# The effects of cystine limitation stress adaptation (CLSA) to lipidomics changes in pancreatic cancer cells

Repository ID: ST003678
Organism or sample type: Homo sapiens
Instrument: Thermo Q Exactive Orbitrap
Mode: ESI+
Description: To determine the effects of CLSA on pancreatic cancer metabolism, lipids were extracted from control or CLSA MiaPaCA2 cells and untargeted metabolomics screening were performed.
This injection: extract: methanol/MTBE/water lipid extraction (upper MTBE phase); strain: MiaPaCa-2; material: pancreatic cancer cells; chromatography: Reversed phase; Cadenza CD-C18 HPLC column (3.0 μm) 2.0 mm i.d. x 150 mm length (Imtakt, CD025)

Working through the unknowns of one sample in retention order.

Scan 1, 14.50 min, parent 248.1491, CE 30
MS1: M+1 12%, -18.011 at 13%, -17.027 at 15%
55.055=8.80% = C4H7+
57.034=48.84% = C3H5O+
59.050=88.17% = C3H7O+
60.082=71.30%
61.029=11.15% = C2H5O2+
67.055=20.05% = C5H7+
71.050=65.38% = C4H7O+
74.097=100.00%
83.050=9.40% = C5H7O+
85.029=9.26% = C4H5O2+
85.065=43.59% = C5H9O+
95.086=10.60% = C7H11+
97.065=47.52% = C6H9O+
99.045=93.55% = C5H7O2+
101.060=93.13% = C5H9O2+
103.039=8.40% = C4H7O3+
109.065=10.18% = C7H9O+
111.044=26.59% = C6H7O2+
111.081=37.34% = C7H11O+
113.060=81.80% = C6H9O2+
121.102=11.24% = C9H13+
123.081=45.57% = C8H11O+
125.096=9.38% = C8H13O+
131.070=35.42% = C6H11O3+
137.096=22.99% = C9H13O+
139.075=9.44% = C8H11O2+
153.091=10.07% = C9H13O2+ (C2H9NO3 lost)
171.065=53.52% = C8H11O4+ (C3H11NO lost)
Call: Best ion formula, uncertain: C11H22NO5+.

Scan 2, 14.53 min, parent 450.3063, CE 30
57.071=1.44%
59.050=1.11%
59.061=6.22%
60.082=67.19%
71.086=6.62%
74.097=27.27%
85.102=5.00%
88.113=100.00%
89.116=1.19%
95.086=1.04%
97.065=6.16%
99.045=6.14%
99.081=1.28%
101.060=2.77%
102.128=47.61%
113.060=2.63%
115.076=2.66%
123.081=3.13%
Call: Fragments with one fitting formula: 102.128 C6H16N+, 99.045 C5H7O2+, 97.065 C6H9O+, 88.113 C5H14N+, 85.102 C6H13+, 74.097 C4H12N+. The spectrum may be mixed.

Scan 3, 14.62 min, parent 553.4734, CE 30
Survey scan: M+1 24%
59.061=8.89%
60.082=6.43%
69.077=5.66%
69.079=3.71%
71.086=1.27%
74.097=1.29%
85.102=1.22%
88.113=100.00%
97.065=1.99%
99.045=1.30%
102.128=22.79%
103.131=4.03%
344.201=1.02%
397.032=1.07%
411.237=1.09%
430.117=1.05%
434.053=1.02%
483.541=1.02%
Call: Candidate ion formulas, none certain: C36H61N2O2+ 0.87. If right, neutral C36H60N2O2, [M+H]+. Under C36H61N2O2+: main product ions: 102.128 C6H16N+, 88.113 C5H14N+, 60.082 C3H10N+, 59.061 C2H7N2+.

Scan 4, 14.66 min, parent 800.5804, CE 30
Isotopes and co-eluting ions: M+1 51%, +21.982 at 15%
60.082=1.65%
86.097=5.71% = C5H12N+
102.128=3.31%
184.073=100.00% = C5H15NO4P+
185.077=1.39%
Call: Best ion formula, uncertain: C44H83NO9P+.

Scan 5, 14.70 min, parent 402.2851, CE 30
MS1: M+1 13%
57.071=1.29%
59.061=1.15%
60.082=8.92% = C3H10N+
74.097=10.34% = C4H12N+
85.102=8.39% = C6H13+
88.113=15.80% = C5H14N+
97.065=1.11%
99.045=1.40%
102.128=100.00% = C6H16N+
Call: Best ion formula, uncertain: C21H40NO6+.

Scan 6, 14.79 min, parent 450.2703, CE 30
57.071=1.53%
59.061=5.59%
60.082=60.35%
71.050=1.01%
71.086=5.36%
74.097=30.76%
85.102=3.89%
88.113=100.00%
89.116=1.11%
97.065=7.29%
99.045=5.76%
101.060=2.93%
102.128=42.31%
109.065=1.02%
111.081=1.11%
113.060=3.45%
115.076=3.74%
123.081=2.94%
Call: Fragments with one fitting formula: 102.128 C6H16N+, 99.045 C5H7O2+, 97.065 C6H9O+, 88.113 C5H14N+, 74.097 C4H12N+, 71.086 C5H11+, 59.061 C2H7N2+. The spectrum may be mixed.

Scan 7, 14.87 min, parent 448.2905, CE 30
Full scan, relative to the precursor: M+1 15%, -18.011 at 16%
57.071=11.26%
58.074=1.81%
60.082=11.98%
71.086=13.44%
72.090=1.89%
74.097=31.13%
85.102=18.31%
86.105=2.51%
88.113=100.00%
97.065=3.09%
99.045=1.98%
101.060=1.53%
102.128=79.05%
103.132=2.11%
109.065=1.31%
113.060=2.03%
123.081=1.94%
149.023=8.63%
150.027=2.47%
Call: Candidate ion formulas, none certain: C22H42NO8+ 0.88. Under C22H42NO8+: peaks explained: 149.023 C8H5O3+, 85.102 C6H13+, 71.086 C5H11+, 57.071 C4H9+.

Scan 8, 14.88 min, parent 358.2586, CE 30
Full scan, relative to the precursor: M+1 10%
59.061=1.13%
60.082=82.86% = C3H10N+
71.086=4.41% = C5H11+
74.097=43.41% = C4H12N+
85.102=9.39% = C6H13+
88.113=100.00% = C5H14N+
95.086=1.23%
97.065=6.01% = C6H9O+
99.044=4.43% = C5H7O2+
102.128=90.19% = C6H16N+
103.131=2.48%
109.065=2.55%
109.102=2.43%
111.044=1.11%
111.081=1.20%
113.060=2.63%
115.076=1.57%
123.081=3.31%
137.096=1.19%
163.075=4.17% = C10H11O2+
169.086=1.10%
Call: Best ion formula, uncertain: C19H36NO5+.

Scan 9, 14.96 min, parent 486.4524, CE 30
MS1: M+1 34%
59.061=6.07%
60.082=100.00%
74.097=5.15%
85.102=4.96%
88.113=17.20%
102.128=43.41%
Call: Fragments with one fitting formula: 102.128 C6H16N+, 88.113 C5H14N+, 74.097 C4H12N+.

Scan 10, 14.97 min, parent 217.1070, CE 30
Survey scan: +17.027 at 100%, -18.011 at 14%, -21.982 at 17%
55.055=3.90%
69.071=3.91%
71.050=2.16%
80.949=5.46%
83.050=5.40% = C5H7O+
83.086=3.70%
85.066=2.50%
89.024=1.97%
89.060=20.98% = C4H9O2+
90.977=1.61%
95.086=1.42%
97.065=5.50% = C6H9O+
99.044=2.08%
101.060=11.11% = C5H9O2+
111.044=55.52% = C6H7O2+
111.081=4.30% = C7H11O+
121.101=1.90%
123.081=3.98%
127.076=2.12%
129.055=20.47% = C6H9O3+ (C4H8O2 lost)
139.075=1.81%
153.091=1.90%
155.070=86.77% = C8H11O3+ (C2H6O2 lost)
173.081=100.00% = C8H13O4+ (C2H4O lost)
199.097=10.77% = C10H15O4+ (H2O lost)
199.123=5.78%
199.189=9.34%
217.107=70.56% = C10H17O5+ precursor
Call: [M+H]+ of C10H16O5; a weak lead is Lactone G (AA-DEG), O=C1CCCCC(=O)OCCOCCO1 or something close to it.
Possible structures for C10H16O5 [M+H]+ (probability): Lactone G (AA-DEG), O=C1CCCCC(=O)OCCOCCO1: 0.30 | not listed: 0.70

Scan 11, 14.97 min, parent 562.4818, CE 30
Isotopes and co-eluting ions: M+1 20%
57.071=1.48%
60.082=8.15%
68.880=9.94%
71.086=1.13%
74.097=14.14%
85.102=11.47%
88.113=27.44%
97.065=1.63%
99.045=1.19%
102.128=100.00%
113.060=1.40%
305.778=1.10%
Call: Fragments with one fitting formula: 102.128 C6H16N+, 88.113 C5H14N+, 85.102 C6H13+, 74.097 C4H12N+. Candidate ion formulas, none certain: C35H64NO4+ 0.71.

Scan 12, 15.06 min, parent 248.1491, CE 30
53.003=9.31% = C3HO+
55.055=6.21% = C4H7+
57.034=44.93% = C3H5O+
59.050=62.49% = C3H7O+
60.082=56.80%
61.029=8.46% = C2H5O2+
67.055=6.37% = C5H7+
68.905=28.50%
71.050=57.54% = C4H7O+
74.097=100.00%
85.065=30.90% = C5H9O+
95.050=7.55% = C6H7O+
97.065=44.79% = C6H9O+
99.045=54.72% = C5H7O2+
101.060=74.50% = C5H9O2+
109.101=6.90% = C8H13+
111.044=8.03% = C6H7O2+
111.081=25.48% = C7H11O+
113.060=48.55% = C6H9O2+
121.101=15.62% = C9H13+
123.081=33.41% = C8H11O+
125.096=6.42% = C8H13O+
129.091=8.47% = C7H13O2+
131.070=21.29% = C6H11O3+
137.096=15.44% = C9H13O+
171.065=35.29% = C8H11O4+ (C3H11NO lost)
195.102=8.66% = C11H15O3+ (2 H2O + NH3 lost)
213.112=14.74% = C11H17O4+ (H2O + NH3 lost)
Call: Best ion formula, uncertain: C11H22NO5+.

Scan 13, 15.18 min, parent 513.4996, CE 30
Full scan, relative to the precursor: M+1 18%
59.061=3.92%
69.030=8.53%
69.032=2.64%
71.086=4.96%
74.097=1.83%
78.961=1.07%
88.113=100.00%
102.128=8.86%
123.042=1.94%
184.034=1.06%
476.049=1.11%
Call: Fragments with one fitting formula: 102.128 C6H16N+, 88.113 C5H14N+. Candidate ion formulas, none certain: C31H65N2O3+ 0.34.

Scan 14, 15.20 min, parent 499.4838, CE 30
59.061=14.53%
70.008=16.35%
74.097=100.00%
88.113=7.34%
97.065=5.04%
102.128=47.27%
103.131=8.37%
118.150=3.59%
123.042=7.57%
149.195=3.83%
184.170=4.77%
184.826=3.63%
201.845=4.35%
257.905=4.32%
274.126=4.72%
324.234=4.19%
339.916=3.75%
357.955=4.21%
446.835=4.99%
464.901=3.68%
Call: Candidate ion formulas, none certain: C30H63N2O3+ 0.55. If right, neutral C30H62N2O3, [M+H]+. Under C30H63N2O3+: fragments: 184.170 C11H22NO+, 102.128 C6H16N+, 97.065 C6H9O+, 88.113 C5H14N+, 74.097 C4H12N+, 59.061 C2H7N2+.

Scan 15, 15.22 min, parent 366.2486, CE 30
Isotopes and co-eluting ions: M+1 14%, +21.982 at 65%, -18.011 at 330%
59.050=2.82%
60.082=100.00%
74.097=14.84%
85.065=2.68%
85.102=12.17% = C6H13+
88.113=40.72%
95.086=3.19%
97.065=16.91% = C6H9O+
99.045=5.21% = C5H7O2+
101.060=9.91% = C5H9O2+
102.128=78.32%
109.065=3.16%
123.081=4.19% = C8H11O+
131.070=5.65% = C6H11O3+
251.788=2.44%
318.983=2.48%
344.119=2.50%
Call: Best ion formula, uncertain: C17H36NO7+.

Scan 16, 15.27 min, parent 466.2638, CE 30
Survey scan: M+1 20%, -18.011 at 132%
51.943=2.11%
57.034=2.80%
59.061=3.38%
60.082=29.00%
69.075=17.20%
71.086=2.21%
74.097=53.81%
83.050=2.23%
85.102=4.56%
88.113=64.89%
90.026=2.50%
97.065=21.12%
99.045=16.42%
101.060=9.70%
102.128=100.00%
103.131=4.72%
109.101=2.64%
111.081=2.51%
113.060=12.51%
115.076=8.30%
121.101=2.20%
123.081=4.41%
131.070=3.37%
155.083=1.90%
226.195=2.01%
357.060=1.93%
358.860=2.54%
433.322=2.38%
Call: Fragments with one fitting formula: 115.076 C6H11O2+, 113.060 C6H9O2+, 102.128 C6H16N+, 101.060 C5H9O2+, 99.045 C5H7O2+, 97.065 C6H9O+, 88.113 C5H14N+, 74.097 C4H12N+. Candidate ion formulas, none certain: C21H40NO10+ 0.47.

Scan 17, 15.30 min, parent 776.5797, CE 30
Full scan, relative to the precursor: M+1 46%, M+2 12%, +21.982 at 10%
60.082=1.31%
86.097=4.67% = C5H12N+
104.107=1.02%
125.000=1.47%
184.073=100.00% = C5H15NO4P+
601.519=1.17%
Call: Ion C42H83NO9P+, likely [M+H]+ of C42H82NO9P; structure open.

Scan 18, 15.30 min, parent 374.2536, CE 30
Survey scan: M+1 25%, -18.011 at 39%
57.071=1.66%
59.061=1.19%
60.082=13.89% = C3H10N+
74.097=30.05% = C4H12N+
85.102=7.93% = C6H13+
88.113=21.17% = C5H14N+
97.065=1.56%
102.128=100.00% = C6H16N+
123.081=1.08%
Call: Best ion formula, uncertain: C19H36NO6+.

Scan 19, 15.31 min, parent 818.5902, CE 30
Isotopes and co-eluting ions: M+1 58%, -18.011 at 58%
60.082=1.58%
86.097=5.16% = C5H12N+
102.128=1.41%
125.000=1.31%
184.073=100.00% = C5H15NO4P+
Call: Probably PC 36:2;O2, C44H84NO10P, as [M+H]+.
